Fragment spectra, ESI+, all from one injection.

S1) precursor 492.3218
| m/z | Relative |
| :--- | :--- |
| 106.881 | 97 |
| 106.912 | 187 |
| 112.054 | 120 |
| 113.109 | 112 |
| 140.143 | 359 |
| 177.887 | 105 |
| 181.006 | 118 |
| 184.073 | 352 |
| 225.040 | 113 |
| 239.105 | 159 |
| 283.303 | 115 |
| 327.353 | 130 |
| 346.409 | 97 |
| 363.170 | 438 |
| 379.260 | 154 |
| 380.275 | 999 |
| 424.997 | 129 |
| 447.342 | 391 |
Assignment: Best ion formula, uncertain: C28H47NO4P+. A better scan would help confirm this. tR 18.9 min.

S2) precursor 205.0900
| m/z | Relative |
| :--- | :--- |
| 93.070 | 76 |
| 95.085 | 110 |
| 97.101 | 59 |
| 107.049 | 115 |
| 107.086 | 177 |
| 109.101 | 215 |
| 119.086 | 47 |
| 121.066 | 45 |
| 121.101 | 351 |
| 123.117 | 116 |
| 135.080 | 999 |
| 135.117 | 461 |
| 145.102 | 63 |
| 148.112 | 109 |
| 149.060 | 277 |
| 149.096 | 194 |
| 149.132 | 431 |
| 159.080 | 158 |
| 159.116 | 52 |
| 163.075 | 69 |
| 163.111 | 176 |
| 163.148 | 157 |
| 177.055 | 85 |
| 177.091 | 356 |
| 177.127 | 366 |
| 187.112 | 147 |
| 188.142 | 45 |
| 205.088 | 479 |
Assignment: Best ion formula, uncertain: C9H17O3S+. This spectrum alone may not be enough to confirm it. tR 18.9 min.

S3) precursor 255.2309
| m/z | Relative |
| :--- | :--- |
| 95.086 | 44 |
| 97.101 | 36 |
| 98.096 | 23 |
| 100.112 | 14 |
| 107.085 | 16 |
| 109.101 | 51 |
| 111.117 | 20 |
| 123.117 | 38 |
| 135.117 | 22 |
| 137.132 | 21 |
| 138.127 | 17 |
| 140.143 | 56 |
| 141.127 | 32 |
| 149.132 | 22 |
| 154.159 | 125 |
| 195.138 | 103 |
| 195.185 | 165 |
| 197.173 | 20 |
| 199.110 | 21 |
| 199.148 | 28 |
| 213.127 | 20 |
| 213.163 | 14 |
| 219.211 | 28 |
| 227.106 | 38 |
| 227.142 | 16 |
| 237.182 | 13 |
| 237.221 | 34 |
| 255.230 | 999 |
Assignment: Neutral losses: H2O to 237.221, 2 H2O to 219.211. Fragments: 123.117 C9H15+, 109.101 C8H13+, 97.101 C7H13+, 95.086 C7H11+. C16H31O2+; most likely C16H30O2 as [M+H]+. No structure assigned. tR 18.9 min.

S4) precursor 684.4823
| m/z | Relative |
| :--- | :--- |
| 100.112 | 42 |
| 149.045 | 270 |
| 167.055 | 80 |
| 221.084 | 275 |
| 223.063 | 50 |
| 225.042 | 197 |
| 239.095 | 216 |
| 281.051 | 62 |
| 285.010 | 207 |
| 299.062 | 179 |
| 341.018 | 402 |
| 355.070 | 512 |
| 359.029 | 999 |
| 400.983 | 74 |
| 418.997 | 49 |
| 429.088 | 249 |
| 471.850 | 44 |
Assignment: Reads as siloxane background ion. tR 19.1 min.

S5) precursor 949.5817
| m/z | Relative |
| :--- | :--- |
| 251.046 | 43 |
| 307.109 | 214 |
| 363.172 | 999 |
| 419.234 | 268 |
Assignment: Best ion formula, uncertain: C56H87O8P2+. tR 19.1 min.
Possible structures for C28H43O4P [2M+H]+ (probability): 0.30 bis(2,4-ditert-butylphenyl) hydrogen phosphate, CC(C)(C)c1ccc(OP(=O)(O)Oc2ccc(C(C)(C)C)cc2C(C)(C)C)c(C(C)(C)C)c1 | 0.70 not listed

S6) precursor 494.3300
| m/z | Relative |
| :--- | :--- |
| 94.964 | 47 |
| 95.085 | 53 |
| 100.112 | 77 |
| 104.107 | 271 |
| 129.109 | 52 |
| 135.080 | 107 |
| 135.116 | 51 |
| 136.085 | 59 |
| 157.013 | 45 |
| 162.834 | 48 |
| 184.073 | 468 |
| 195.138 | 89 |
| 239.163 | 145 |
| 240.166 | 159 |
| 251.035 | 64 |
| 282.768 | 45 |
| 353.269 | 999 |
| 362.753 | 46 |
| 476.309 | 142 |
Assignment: Fragments with one fitting formula: 135.116 C10H15+, 104.107 C5H14NO+, 100.112 C6H14N+, 95.085 C7H11+. Commonly read as 104.107 (choline), though other structures fit. tR 19.2 min.

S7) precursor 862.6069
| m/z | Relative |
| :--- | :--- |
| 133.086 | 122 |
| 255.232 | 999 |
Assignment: Fragments: 255.232 C16H31O2+, 133.086 C6H13O3+. Likely CCCCCCCCCCCCCC(=O)OCCOCCOCCOCCOCCOCCOCCOCCOCCOCCOCCOCCOCCOCCO or a close isomer (C42H84O16, [M+NH4]+). tR 19.2 min.
Possible structures for C42H84O16 [M+NH4]+ (probability): 0.76 CCCCCCCCCCCCCC(=O)OCCOCCOCCOCCOCCOCCOCCOCCOCCOCCOCCOCCOCCOCCO | 0.24 not listed

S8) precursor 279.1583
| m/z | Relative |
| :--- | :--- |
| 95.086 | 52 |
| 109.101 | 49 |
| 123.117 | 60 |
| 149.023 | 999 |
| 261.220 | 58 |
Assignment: Main product ions: 149.023 C8H5O3+, 123.117 C9H15+, 109.101 C8H13+, 95.086 C7H11+. C16H23O4+; most likely C16H22O4 as [M+H]+. No structure assigned. Likely class: Benzene and substituted derivatives. tR 19.2 min.
Possible structures for C16H22O4 [M+H]+ (probability): 0.30 Dibutyl phthalate, CCCCOC(=O)c1ccccc1C(=O)OCCCC | 0.07 Diisobutyl phthalate, CC(C)COC(=O)c1ccccc1C(=O)OCC(C)C | 0.05 MEHP, CCCCC(CC)COC(=O)c1ccccc1C(=O)O | 0.58 not listed

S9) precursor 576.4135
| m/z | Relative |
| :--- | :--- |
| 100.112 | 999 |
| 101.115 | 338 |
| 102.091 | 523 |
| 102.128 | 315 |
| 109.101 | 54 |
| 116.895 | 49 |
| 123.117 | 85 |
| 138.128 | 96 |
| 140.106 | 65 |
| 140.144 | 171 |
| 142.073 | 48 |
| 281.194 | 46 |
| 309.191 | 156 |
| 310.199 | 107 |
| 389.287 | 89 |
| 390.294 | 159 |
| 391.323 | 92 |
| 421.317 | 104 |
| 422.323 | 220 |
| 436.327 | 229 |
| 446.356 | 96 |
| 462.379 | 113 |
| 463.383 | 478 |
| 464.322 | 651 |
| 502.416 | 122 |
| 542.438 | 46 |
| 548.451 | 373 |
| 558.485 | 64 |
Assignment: Neutral losses: C2H2O3 to 502.416. Fragments with one fitting formula: 140.144 C9H18N+, 138.128 C9H16N+, 123.117 C9H15+, 102.128 C6H16N+, 100.112 C6H14N+. tR 19.2 min.

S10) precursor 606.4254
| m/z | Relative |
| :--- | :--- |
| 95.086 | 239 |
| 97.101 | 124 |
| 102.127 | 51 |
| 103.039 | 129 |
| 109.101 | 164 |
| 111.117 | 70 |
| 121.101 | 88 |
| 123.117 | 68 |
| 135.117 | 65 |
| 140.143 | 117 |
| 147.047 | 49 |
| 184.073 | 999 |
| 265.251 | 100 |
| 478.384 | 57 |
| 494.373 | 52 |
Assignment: Fragments with one fitting formula: 140.143 C9H18N+, 109.101 C8H13+, 103.039 C4H7O3+, 97.101 C7H13+, 95.086 C7H11+. tR 19.3 min.

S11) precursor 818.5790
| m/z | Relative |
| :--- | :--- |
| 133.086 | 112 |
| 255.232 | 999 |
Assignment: Peaks explained: 255.232 C16H31O2+, 133.086 C6H13O3+. Likely CCCCCCCCCCCCCC(=O)OCCOCCOCCOCCOCCOCCOCCOCCOCCOCCOCCOCCOCCO or a close isomer (C40H80O15, [M+NH4]+). tR 19.3 min.
Possible structures for C40H80O15 [M+NH4]+ (probability): 0.77 CCCCCCCCCCCCCC(=O)OCCOCCOCCOCCOCCOCCOCCOCCOCCOCCOCCOCCOCCO | 0.23 not listed

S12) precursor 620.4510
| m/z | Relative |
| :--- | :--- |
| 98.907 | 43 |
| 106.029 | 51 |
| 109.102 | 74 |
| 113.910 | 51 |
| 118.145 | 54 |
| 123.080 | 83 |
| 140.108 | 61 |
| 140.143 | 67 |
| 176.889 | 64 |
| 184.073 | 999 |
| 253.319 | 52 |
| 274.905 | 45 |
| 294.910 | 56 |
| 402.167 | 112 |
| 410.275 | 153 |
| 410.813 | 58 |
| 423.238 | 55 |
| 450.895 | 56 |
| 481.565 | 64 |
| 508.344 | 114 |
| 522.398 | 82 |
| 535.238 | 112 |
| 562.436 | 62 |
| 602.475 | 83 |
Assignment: Fragments with one fitting formula: 140.143 C9H18N+, 109.102 C8H13+. tR 19.3 min.

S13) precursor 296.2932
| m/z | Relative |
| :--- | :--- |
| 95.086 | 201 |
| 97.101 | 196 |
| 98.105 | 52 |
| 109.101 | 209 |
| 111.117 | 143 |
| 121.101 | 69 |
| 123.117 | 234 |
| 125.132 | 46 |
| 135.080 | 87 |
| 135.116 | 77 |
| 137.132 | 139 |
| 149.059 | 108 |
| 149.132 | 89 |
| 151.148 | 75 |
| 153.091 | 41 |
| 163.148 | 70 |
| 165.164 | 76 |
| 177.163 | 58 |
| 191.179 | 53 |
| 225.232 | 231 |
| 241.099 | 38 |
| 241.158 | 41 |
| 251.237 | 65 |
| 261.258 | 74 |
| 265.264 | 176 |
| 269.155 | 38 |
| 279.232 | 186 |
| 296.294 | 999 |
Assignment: Neutral losses: H2O + NH3 to 261.258, C2H7N to 251.237. Fragment formulas: 137.132 C10H17+, 123.117 C9H15+, 111.117 C8H15+, 109.101 C8H13+, 97.101 C7H13+, 95.086 C7H11+. C19H38NO+; most likely C19H34O as [M+NH4]+. No structure assigned. tR 19.4 min.

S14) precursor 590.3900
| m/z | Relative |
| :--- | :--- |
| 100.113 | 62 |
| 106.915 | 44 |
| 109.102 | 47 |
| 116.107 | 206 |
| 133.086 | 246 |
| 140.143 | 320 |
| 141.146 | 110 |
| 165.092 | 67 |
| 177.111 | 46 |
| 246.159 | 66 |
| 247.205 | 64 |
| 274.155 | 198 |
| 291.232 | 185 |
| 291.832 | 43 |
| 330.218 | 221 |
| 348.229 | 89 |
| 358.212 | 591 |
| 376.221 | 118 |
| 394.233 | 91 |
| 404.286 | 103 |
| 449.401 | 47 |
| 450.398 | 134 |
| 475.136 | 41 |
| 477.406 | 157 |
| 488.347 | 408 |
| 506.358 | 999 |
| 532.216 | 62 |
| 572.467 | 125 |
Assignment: Fragments with one fitting formula: 165.092 C10H13O2+, 140.143 C9H18N+, 100.113 C6H14N+. tR 19.4 min.

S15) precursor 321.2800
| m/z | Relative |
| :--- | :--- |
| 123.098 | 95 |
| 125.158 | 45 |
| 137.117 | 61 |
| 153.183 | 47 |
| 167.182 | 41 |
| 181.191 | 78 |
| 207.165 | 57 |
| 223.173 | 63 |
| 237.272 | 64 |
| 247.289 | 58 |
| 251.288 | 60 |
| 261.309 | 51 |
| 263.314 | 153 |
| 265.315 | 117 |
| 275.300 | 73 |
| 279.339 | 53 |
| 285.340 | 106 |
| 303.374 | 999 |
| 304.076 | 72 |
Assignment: Best ion formula, uncertain: C21H37O2+. A better scan would help confirm this. Much of the strong signal is not assigned to this ion. tR 19.4 min.

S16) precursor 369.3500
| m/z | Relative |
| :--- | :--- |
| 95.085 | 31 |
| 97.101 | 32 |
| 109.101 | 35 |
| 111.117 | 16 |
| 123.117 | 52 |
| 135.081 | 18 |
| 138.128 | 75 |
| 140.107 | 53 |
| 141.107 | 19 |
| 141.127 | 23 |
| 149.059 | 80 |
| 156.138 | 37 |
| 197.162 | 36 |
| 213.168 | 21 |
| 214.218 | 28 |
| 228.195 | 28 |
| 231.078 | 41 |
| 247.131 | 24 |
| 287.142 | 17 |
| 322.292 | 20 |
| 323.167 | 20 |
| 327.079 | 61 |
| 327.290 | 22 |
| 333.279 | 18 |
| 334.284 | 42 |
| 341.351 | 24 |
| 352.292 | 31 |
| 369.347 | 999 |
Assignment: Fragments with one fitting formula: 138.128 C9H16N+, 123.117 C9H15+, 109.101 C8H13+, 97.101 C7H13+, 95.085 C7H11+. tR 19.4 min.

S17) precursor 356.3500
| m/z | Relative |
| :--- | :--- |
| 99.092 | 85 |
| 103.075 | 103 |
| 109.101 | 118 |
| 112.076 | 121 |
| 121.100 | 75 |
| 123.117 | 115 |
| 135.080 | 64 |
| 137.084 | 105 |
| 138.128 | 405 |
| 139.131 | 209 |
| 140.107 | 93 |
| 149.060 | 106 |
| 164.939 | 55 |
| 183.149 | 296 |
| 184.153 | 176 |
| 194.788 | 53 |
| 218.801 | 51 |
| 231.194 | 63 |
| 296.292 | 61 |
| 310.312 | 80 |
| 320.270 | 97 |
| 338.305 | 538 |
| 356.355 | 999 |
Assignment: Best ion formula, uncertain: C22H46NO2+. A better scan would help confirm this. tR 19.5 min.

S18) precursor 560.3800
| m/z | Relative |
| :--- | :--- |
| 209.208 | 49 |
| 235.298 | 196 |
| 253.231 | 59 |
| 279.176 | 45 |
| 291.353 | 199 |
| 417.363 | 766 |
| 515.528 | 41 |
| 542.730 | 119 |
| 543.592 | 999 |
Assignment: Best ion formula, uncertain: C29H54NO9+. A better scan would help confirm this. Much of the strong signal is not assigned to this ion. tR 19.5 min.

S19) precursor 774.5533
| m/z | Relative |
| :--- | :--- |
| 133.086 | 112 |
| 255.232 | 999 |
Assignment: Main product ions: 255.232 C16H31O2+, 133.086 C6H13O3+. Tentatively CCCCCCCCCCCCCC(=O)OCCOCCOCCOCCOCCOCCOCCOCCOCCOCCOCCOCCO or a related isomer (C38H76O14, [M+NH4]+). tR 19.6 min.
Possible structures for C38H76O14 [M+NH4]+ (probability): 0.51 CCCCCCCCCCCCCC(=O)OCCOCCOCCOCCOCCOCCOCCOCCOCCOCCOCCOCCO | 0.49 not listed

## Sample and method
Sample origin: Homo sapiens
Instrument: LTQ Orbitrap Velos
Sample: treatment: icMERS-CoV infection; method: lipidomics LC-MS/MS positive mode, HSS T3 column, LTQ Orbitrap Velos; time: 24 h; material: primary human airway epithelial cells
Project: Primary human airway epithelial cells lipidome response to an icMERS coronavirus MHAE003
